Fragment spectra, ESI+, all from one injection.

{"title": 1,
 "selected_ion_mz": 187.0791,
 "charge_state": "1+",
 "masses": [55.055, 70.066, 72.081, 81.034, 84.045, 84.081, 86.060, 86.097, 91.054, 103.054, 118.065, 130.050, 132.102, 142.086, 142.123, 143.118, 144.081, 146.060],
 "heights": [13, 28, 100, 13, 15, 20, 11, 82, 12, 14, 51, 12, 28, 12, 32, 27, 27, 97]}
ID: Ion formula probably C8H12NO4+. The selected precursor is its M+1 isotope peak. Observed at 0.6 min.

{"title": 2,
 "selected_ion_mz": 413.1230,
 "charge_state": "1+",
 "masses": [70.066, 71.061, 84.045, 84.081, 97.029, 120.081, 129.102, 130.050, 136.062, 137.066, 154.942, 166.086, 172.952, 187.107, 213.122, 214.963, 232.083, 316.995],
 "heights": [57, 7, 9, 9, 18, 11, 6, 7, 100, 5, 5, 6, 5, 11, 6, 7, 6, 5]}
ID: C15H21N6O6S+; most likely C15H20N6O6S as [M+H]+. No structure assigned. Likely class: 5'-deoxyribonucleosides. Observed at 0.6 min.
Chance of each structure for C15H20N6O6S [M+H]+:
- CC(=O)NC(CSCC1OC(n2cnc3c(N)ncnc32)C(O)C1O)C(=O)O (in silico), p=0.21
- none of these, p=0.79
Peak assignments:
- 187.107 C8H15N2O3+
- 166.086 C9H12NO2+
- 130.050 C5H8NO3+
- 129.102 C6H13N2O+
- 120.081 C8H10N+
- 97.029 C5H5O2+
- 84.081 C5H10N+
- 84.045 C4H6NO+
- 71.061 C3H7N2+
- 70.066 C4H8N+

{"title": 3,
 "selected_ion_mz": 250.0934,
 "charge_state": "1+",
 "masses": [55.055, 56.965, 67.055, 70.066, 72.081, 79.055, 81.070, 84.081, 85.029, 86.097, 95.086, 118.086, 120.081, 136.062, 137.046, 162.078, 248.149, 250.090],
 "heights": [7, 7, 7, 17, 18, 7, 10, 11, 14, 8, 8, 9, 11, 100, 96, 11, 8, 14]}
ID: Ion formula probably C10H12N5O3+. Observed at 0.8 min.
Chance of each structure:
- Adenosine, Nc1ncnc2c1ncn2C1OC(CO)C(O)C1O as [M+H-H2O]+, p=0.12
- 5-oxo-5-(7H-purin-6-ylamino)pentanoic acid, O=C(O)CCCC(=O)Nc1ncnc2nc[nH]c12 as [M+H]+, p=0.07
- Nc1ncnc2c1ncn2C1OC(CO)=CC1O as [M+H]+, p=0.05
- Nc1ncnc2c1ncn2C1C=C(O)C(CO)O1 as [M+H]+ (in silico), p=0.04
- none of these, p=0.72
Peak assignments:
- 162.078 C7H8N5+ (loss of C3H4O3)
- 137.046 C5H5N4O+
- 136.062 C5H6N5+
- 120.081 C8H10N+
- 95.086 C7H11+
- 85.029 C4H5O2+
- 81.070 C6H9+
- 79.055 C6H7+
- 70.066 C4H8N+
- 67.055 C5H7+
- 55.055 C4H7+

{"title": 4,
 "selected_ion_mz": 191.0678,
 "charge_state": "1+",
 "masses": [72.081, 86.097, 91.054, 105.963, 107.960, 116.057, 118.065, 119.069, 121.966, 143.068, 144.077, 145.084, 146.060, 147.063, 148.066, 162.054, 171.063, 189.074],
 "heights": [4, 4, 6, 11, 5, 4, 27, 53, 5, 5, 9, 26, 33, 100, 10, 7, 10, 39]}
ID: By mass alone: 118.065 C8H8N+, 91.054 C7H7+. Observed at 1.3 min.

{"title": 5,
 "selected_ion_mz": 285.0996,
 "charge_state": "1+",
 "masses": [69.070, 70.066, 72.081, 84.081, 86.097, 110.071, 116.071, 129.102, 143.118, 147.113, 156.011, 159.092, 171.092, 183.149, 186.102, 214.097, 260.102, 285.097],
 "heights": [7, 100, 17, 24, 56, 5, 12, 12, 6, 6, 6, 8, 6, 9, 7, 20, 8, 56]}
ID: By mass alone: 171.092 C11H11N2+, 159.092 C10H11N2+, 147.113 C6H15N2O2+, 116.071 C5H10NO2+, 110.071 C5H8N3+, 86.097 C5H12N+, 84.081 C5H10N+, 72.081 C4H10N+, 70.066 C4H8N+, 69.070 C5H9+. Ranked ion formulas (unconfirmed): C12H18N2O4P+ (score 0.28, explains 72%). Observed at 2.2 min.

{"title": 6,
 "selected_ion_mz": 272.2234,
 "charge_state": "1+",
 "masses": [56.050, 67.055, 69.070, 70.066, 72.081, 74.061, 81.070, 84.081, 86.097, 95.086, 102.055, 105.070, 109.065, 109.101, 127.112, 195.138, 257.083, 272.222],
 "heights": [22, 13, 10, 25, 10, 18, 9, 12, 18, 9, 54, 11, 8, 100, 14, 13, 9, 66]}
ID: By mass alone: 109.101 C8H13+, 102.055 C4H8NO2+, 95.086 C7H11+, 86.097 C5H12N+, 84.081 C5H10N+, 81.070 C6H9+, 74.061 C3H8NO+, 72.081 C4H10N+, 70.066 C4H8N+, 69.070 C5H9+, 67.055 C5H7+, 56.050 C3H6N+. Observed at 2.2 min.

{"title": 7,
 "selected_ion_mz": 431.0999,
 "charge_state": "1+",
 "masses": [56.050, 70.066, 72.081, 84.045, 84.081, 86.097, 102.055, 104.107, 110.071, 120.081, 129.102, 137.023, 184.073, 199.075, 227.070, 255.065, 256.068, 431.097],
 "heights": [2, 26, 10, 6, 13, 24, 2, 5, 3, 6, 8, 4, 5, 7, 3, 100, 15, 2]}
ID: By mass alone: 120.081 C8H10N+, 86.097 C5H12N+, 84.081 C5H10N+, 84.045 C4H6NO+, 72.081 C4H10N+, 70.066 C4H8N+. Observed at 2.3 min.

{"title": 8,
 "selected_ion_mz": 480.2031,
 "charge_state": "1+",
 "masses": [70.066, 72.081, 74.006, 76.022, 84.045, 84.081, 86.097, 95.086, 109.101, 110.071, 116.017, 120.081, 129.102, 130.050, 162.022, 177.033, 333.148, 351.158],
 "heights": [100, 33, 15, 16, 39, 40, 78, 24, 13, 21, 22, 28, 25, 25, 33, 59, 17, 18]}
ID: By mass alone: 130.050 C5H8NO3+, 120.081 C8H10N+, 110.071 C5H8N3+, 109.101 C8H13+, 95.086 C7H11+, 86.097 C5H12N+, 84.081 C5H10N+, 84.045 C4H6NO+, 72.081 C4H10N+, 70.066 C4H8N+. Observed at 2.3 min.

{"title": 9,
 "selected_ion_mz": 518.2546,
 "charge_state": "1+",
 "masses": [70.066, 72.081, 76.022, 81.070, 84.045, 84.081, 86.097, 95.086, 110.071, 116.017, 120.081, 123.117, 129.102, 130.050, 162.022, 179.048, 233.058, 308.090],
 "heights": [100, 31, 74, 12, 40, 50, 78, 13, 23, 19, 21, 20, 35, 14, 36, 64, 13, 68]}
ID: By mass alone: 130.050 C5H8NO3+, 123.117 C9H15+, 120.081 C8H10N+, 110.071 C5H8N3+, 95.086 C7H11+, 86.097 C5H12N+, 84.081 C5H10N+, 84.045 C4H6NO+, 81.070 C6H9+, 72.081 C4H10N+, 70.066 C4H8N+. Observed at 2.4 min.

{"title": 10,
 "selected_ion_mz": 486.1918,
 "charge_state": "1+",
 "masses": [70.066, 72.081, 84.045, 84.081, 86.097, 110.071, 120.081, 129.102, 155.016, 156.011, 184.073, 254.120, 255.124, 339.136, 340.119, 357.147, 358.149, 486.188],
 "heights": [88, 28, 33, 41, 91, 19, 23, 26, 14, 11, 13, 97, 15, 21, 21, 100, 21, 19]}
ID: By mass alone: 120.081 C8H10N+, 110.071 C5H8N3+, 86.097 C5H12N+, 84.081 C5H10N+, 84.045 C4H6NO+, 72.081 C4H10N+, 70.066 C4H8N+. Observed at 2.4 min.

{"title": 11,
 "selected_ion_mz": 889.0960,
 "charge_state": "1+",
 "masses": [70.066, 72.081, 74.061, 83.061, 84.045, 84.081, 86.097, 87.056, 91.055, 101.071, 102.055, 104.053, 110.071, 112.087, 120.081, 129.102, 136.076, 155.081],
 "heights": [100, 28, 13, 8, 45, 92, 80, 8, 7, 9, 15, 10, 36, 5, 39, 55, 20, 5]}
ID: By mass alone: 120.081 C8H10N+, 112.087 C5H10N3+, 110.071 C5H8N3+, 102.055 C4H8NO2+, 101.071 C4H9N2O+, 91.055 C7H7+, 87.056 C3H7N2O+, 86.097 C5H12N+, 84.081 C5H10N+, 84.045 C4H6NO+, 83.061 C4H7N2+, 74.061 C3H8NO+, 72.081 C4H10N+, 70.066 C4H8N+. Observed at 2.4 min.

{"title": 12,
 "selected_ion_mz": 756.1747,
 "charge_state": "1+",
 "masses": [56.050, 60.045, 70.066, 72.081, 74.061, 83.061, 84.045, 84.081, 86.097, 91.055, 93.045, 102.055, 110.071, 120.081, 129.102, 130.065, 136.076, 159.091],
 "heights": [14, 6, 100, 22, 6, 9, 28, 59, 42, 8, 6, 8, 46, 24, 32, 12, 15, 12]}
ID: By mass alone: 159.091 C10H11N2+, 130.065 C9H8N+, 120.081 C8H10N+, 110.071 C5H8N3+, 102.055 C4H8NO2+, 93.045 C5H5N2+, 91.055 C7H7+, 86.097 C5H12N+, 84.081 C5H10N+, 84.045 C4H6NO+, 83.061 C4H7N2+, 74.061 C3H8NO+, 72.081 C4H10N+, 70.066 C4H8N+, 60.045 C2H6NO+, 56.050 C3H6N+. Observed at 2.4 min.

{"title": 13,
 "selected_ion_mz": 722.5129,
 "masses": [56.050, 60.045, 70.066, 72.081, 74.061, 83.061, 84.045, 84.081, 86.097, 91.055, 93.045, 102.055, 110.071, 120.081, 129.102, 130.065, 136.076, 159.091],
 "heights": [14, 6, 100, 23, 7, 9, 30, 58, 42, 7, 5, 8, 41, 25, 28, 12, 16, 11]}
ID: By mass alone: 159.091 C10H11N2+, 130.065 C9H8N+, 120.081 C8H10N+, 110.071 C5H8N3+, 102.055 C4H8NO2+, 93.045 C5H5N2+, 91.055 C7H7+, 86.097 C5H12N+, 84.081 C5H10N+, 84.045 C4H6NO+, 83.061 C4H7N2+, 74.061 C3H8NO+, 72.081 C4H10N+, 70.066 C4H8N+, 60.045 C2H6NO+, 56.050 C3H6N+. Observed at 2.5 min.

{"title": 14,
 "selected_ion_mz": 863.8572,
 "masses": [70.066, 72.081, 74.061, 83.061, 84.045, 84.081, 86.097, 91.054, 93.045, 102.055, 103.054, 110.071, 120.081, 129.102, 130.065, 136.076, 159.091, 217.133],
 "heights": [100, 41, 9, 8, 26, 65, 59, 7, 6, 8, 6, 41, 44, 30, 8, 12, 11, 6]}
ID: By mass alone: 159.091 C10H11N2+, 130.065 C9H8N+, 120.081 C8H10N+, 110.071 C5H8N3+, 103.054 C8H7+, 102.055 C4H8NO2+, 93.045 C5H5N2+, 91.054 C7H7+, 86.097 C5H12N+, 84.081 C5H10N+, 84.045 C4H6NO+, 83.061 C4H7N2+, 74.061 C3H8NO+, 72.081 C4H10N+, 70.066 C4H8N+. Observed at 2.5 min.

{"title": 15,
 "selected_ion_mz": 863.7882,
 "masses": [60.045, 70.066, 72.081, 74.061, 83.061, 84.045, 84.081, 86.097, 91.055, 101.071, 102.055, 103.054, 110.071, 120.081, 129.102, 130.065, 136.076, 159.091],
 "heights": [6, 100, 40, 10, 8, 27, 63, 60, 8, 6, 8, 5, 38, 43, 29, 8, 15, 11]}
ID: By mass alone: 159.091 C10H11N2+, 130.065 C9H8N+, 120.081 C8H10N+, 110.071 C5H8N3+, 103.054 C8H7+, 102.055 C4H8NO2+, 101.071 C4H9N2O+, 91.055 C7H7+, 86.097 C5H12N+, 84.081 C5H10N+, 84.045 C4H6NO+, 83.061 C4H7N2+, 74.061 C3H8NO+, 72.081 C4H10N+, 70.066 C4H8N+, 60.045 C2H6NO+. Observed at 2.5 min.

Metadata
Organism: Mus musculus
Mass spectrometer: Q Exactive Plus
Method: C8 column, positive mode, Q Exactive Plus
Health: acute Chagas disease
Treatment: infected, benznidazole
Strain: C3H/HeJ
Material: liver
Time: 17 days after infection
Project: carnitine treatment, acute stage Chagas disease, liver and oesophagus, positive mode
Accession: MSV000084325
